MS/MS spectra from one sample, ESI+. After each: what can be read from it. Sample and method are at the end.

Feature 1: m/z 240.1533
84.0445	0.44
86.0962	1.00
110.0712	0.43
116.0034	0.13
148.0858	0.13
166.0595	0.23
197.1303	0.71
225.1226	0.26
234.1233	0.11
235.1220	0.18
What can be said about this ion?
Small ions: 86.0962 C5H12N+. tR 1.9 min.

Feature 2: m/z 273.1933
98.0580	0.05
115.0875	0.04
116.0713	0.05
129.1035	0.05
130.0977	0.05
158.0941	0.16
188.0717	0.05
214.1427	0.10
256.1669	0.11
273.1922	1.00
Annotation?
Precursor loses NH3 to 256.1669. Ion C12H25N4O3+, likely [M+H]+ of C12H24N4O3; structure open. tR 1.9 min.

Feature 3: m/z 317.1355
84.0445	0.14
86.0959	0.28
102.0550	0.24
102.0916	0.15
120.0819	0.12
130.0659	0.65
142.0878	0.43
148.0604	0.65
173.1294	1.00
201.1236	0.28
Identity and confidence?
Ion C13H21N2O7+, likely [M+H]+ of C13H20N2O7; structure open. Likely class: Carboxylic acids and derivatives. This scan alone may not settle the call. tR 1.9 min.

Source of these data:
Species named by the depositors: Homo sapiens
Instrument: maXis
Preparation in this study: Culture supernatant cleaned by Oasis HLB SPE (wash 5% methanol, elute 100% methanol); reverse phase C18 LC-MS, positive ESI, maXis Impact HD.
Sample: medium: tryptic soy broth; setting: anaerobic; extract: SPE, 100% methanol elution; strain: Bifidobacterium sp. 12 1 47BFAA; method: C18 reverse phase, positive ESI, maXis Impact HD; material: culture supernatant
Project: HMP cultures full set
